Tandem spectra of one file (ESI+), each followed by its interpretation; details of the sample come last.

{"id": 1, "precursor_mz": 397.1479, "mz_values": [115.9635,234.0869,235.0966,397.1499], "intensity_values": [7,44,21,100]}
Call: Ion C17H26NaO9+, likely [M+Na]+ of C17H26O9; structure open. A better scan would help confirm this. (p = 0.90). It comes off at 2.6 min.

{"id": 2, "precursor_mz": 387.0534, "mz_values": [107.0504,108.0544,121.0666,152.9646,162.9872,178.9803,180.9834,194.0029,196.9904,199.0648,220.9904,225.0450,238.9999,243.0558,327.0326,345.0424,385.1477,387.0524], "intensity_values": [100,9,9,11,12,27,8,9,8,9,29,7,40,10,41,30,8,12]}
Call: Precursor loses C2H2O to 345.0424, C2H4O2 to 327.0326. Candidate ion formulas, none certain: C11H19N2O9S2+ (97% of fragment height). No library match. It comes off at 2.7 min.

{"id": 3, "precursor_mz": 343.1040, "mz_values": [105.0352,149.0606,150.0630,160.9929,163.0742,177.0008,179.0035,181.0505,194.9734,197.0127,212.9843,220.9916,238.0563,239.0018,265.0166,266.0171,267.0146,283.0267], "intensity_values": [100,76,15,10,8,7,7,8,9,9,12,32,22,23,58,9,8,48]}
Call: Ion C15H19O9+, likely [M+H]+ of C15H18O9; structure open. (p = 0.78). It comes off at 3.7 min.
Fragment ions: 105.0352 C7H5O+ | 149.0606 C9H9O2+ (C6H10O7 lost) | 160.9929 CH5O9+ (C14H14 lost) | 163.0742 C10H11O2+ (C5H8O7 lost) | 181.0505 C9H9O4+ (C6H10O5 lost) | 220.9916 C6H5O9+ (C9H14 lost)
Structure candidates for C15H18O9 [M+H]+, most likely first: 0.20 O=C(OCCOC1OC(C(=O)O)C(O)C(O)C1O)c1ccccc1 (in silico) | 0.80 other

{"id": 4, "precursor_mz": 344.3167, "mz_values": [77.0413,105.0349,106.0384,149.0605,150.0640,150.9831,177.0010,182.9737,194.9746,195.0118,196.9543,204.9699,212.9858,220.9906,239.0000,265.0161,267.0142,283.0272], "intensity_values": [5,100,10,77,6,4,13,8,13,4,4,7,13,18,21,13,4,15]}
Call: Candidate ion formulas, none certain: C20H42NO3+ (27% of fragment height). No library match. It comes off at 5.9 min.

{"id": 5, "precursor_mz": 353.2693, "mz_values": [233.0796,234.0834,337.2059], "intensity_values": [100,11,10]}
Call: Tentative composition C21H37O4+. Another ion of the same compound would help confirm this. Much of the strong signal is not assigned to this ion. It comes off at 6.1 min.

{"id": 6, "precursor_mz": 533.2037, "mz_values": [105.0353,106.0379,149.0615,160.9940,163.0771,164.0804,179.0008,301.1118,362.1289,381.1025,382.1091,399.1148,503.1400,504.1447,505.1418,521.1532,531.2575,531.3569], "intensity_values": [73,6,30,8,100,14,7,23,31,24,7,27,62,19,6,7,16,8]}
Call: Tentative composition C26H26FN8O4+. The call may need more than this one scan. (p = 0.54). It comes off at 6.7 min.
Structure candidates for C26H25FN8O4 [M+H]+, most likely first: 0.36 C#CCN(Cc1cc2c(=O)[nH]c(C)nc2cc1C)c1ccc(C(=O)NC(CCc2nn[nH]n2)C(=O)O)c(F)c1 | 0.64 other

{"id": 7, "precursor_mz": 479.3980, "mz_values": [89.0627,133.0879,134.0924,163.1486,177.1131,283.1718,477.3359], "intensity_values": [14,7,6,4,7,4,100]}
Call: Tentative composition C26H55O7+. Much of the strong signal is not assigned to this ion. It comes off at 7.5 min.

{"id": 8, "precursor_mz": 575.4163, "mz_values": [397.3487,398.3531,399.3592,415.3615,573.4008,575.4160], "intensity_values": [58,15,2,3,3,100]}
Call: Ion C29H60NaO9+, likely [M+Na]+ of C29H60O9; structure open. Another ion of the same compound would help confirm this. (p = 0.79). It comes off at 7.6 min.
Fragment ions: 415.3615 C28H47O2+ (CH13NaO7 lost) | 575.4160 C29H60NaO9+ precursor

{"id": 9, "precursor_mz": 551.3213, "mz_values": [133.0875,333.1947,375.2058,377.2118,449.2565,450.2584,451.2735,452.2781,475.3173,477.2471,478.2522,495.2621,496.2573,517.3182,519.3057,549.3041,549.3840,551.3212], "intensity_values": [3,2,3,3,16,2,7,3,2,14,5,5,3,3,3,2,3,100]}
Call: Precursor loses C4H8 to 495.2621. No confident formula. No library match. It comes off at 8.3 min.

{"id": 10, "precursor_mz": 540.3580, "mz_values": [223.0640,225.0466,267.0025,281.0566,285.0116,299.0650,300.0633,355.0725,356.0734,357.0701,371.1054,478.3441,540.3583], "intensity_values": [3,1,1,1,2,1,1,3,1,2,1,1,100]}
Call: Reads as siloxane background ion. (p = 0.95). It comes off at 8.4 min.

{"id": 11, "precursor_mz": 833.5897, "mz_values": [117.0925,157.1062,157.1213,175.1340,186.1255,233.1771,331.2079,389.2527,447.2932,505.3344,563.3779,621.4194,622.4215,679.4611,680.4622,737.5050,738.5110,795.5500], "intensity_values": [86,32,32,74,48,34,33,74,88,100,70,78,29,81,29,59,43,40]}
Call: No confident formula. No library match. It comes off at 10.0 min.

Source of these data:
Source: Homo sapiens
Instrument: maXis
Method: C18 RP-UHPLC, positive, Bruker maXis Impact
Treatment: after probiotic supplement
Material: rectal swab
Clinical group: pregnant
Title: Seed - Probiotic Supplement During Pregnancy
Repository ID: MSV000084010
